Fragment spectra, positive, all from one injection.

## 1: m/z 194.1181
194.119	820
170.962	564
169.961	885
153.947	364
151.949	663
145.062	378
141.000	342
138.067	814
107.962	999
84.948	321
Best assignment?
No confident formula. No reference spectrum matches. Retention time: 338 s.

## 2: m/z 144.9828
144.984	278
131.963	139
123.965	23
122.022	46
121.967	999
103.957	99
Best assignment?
Reads as inorganic or metal-containing ion. Confidence 0.80. Retention time: 338 s.

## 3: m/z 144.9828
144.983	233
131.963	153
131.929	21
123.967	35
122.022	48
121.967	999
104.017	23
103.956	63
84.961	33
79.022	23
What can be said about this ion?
Reads as inorganic or metal-containing ion. This scan alone may not settle the call. Confidence 0.77. Retention time: 339 s.

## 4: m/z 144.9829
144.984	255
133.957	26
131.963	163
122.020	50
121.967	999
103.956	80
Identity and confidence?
Likely chromium adduct ion: CrC2H7NO3+. This scan alone may not settle the call. Confidence 0.84. Retention time: 340 s.

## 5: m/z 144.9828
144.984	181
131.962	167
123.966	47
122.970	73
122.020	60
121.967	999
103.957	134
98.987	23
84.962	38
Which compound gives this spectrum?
Likely chromium adduct ion: CrC2H7NO3+. This scan alone may not settle the call. Confidence 0.84. Retention time: 341 s.

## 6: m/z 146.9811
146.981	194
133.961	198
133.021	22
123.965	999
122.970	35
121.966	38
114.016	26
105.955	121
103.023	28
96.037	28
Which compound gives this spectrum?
Reads as inorganic or metal-containing ion. Confidence 0.80. Retention time: 341 s.

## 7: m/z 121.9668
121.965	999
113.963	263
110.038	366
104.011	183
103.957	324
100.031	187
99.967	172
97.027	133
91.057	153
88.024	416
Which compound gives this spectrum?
Reads as inorganic or metal-containing ion. This scan alone may not settle the call. Confidence 0.78. Retention time: 345 s.

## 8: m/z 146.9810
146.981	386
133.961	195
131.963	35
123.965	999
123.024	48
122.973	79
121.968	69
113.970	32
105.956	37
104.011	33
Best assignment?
Reads as inorganic or metal-containing ion. Confidence 0.80. Retention time: 346 s.

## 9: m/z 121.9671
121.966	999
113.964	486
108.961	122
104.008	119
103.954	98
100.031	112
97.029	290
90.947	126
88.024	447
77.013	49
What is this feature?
Reads as inorganic or metal-containing ion. Confidence 0.80. Retention time: 346 s.

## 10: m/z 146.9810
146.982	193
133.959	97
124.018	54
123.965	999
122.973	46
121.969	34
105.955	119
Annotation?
Reads as inorganic or metal-containing ion. Confidence 0.80. Retention time: 347 s.

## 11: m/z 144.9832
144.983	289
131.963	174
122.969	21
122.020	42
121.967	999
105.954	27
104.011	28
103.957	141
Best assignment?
Likely chromium adduct ion: CrC2H7NO3+. This scan alone may not settle the call. Confidence 0.84. Retention time: 349 s.

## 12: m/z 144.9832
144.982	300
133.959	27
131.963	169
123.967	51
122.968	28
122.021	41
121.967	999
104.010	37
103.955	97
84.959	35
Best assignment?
Likely chromium adduct ion: CrC2H7NO3+. This scan alone may not settle the call. Confidence 0.84. Retention time: 350 s.

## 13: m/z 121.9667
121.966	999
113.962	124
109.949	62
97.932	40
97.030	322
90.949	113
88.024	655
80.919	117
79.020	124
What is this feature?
Reads as inorganic or metal-containing ion. This scan alone may not settle the call. Confidence 0.78. Retention time: 350 s.

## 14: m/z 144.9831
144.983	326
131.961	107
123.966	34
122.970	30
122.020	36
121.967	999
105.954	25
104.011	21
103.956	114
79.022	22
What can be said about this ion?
Reads as inorganic or metal-containing ion. Confidence 0.80. Retention time: 351 s.

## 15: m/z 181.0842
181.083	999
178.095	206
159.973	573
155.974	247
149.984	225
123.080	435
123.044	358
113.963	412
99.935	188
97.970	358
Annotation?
Tentative composition C8H14NaO3+. This spectrum alone may not be enough to confirm it. Some main peaks are unassigned, so the spectrum may be mixed. Retention time: 355 s.

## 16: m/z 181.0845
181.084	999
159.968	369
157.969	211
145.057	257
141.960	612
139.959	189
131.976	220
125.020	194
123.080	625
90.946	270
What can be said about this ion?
No confident formula. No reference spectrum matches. Retention time: 356 s.

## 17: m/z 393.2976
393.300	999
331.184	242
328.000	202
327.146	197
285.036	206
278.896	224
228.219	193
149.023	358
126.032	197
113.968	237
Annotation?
Tentative composition C22H42NaO4+. This ion alone may not settle the call. Some main peaks are unassigned, so the spectrum may be mixed. Retention time: 362 s.

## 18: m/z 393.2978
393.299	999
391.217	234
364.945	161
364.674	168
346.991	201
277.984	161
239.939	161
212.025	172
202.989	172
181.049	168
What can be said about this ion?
Tentative composition C22H42NaO4+. This ion alone may not settle the call. Some main peaks are unassigned, so the spectrum may be mixed. Retention time: 363 s.

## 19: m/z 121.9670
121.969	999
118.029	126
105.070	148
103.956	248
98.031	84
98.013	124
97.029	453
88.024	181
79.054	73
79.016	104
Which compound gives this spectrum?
Reads as inorganic or metal-containing ion. This scan alone may not settle the call. Confidence 0.78. Retention time: 364 s.

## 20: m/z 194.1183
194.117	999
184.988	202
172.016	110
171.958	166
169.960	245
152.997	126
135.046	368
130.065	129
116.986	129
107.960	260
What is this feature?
Tentative composition C11H16NO2+. This scan alone may not settle the call. Some main peaks are unassigned, so the spectrum may be mixed. Retention time: 372 s.

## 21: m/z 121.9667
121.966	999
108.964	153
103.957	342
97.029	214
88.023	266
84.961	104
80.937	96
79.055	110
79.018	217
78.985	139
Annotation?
Reads as inorganic or metal-containing ion. This scan alone may not settle the call. Confidence 0.78. Retention time: 373 s.

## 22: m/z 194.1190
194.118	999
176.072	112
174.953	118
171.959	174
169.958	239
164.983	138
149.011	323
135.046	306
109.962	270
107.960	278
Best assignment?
Reads as inorganic or metal-containing ion. This scan alone may not settle the call. Confidence 0.78. Retention time: 374 s.

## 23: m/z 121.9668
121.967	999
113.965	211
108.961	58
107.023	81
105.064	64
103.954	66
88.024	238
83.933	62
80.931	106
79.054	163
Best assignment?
Reads as inorganic or metal-containing ion. This scan alone may not settle the call. Confidence 0.77. Retention time: 380 s.

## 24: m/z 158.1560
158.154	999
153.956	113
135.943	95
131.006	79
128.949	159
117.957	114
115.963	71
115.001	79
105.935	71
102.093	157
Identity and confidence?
Precursor loses C4H8 to 102.093. No confident formula. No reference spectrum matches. Retention time: 380 s.

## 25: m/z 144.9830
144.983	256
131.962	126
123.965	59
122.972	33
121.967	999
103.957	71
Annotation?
Likely chromium adduct ion: CrC2H7NO3+. This scan alone may not settle the call. Confidence 0.84. Retention time: 382 s.

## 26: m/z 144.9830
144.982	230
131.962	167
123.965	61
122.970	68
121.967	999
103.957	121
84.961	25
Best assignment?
Likely chromium adduct ion: CrC2H7NO3+. This scan alone may not settle the call. Confidence 0.84. Retention time: 383 s.

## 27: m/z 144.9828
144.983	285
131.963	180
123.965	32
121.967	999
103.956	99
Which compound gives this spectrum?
Likely chromium adduct ion: CrC2H7NO3+. This scan alone may not settle the call. Confidence 0.84. Retention time: 384 s.

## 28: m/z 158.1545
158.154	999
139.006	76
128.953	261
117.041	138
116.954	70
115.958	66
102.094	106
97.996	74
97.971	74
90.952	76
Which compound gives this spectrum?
Tentative composition C9H20NO+. This spectrum alone may not be enough to confirm it. Retention time: 385 s.

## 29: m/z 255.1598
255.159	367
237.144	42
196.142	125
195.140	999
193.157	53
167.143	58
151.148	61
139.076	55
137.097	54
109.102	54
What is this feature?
The ion is C14H23O4+. This scan alone may not settle the call. Retention time: 388 s.

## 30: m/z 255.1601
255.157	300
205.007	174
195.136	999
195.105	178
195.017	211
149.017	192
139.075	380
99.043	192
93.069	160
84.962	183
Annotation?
Tentative composition C14H23O4+. This scan alone may not settle the call. Some main peaks are unassigned, so the spectrum may be mixed. Retention time: 391 s.

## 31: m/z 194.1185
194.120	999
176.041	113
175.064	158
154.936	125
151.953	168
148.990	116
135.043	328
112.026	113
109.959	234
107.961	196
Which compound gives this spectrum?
No confident formula. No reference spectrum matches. Retention time: 393 s.

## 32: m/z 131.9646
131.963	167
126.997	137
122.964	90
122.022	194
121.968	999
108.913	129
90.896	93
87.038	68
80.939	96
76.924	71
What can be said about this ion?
Reads as inorganic or metal-containing ion. Confidence 0.80. Retention time: 394 s.

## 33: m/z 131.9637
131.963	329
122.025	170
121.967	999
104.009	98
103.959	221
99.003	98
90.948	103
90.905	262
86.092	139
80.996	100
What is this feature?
Reads as inorganic or metal-containing ion. Confidence 0.80. Retention time: 394 s.

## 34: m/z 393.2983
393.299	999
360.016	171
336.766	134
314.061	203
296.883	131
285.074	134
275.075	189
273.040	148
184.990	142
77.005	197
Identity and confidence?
Tentative composition C22H42NaO4+. This ion alone may not settle the call. Some main peaks are unassigned, so the spectrum may be mixed. Retention time: 409 s.

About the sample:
Acquired on: maXis 4G
Run details: run type: blank
Project: Nobel twin study blood plasma
Repository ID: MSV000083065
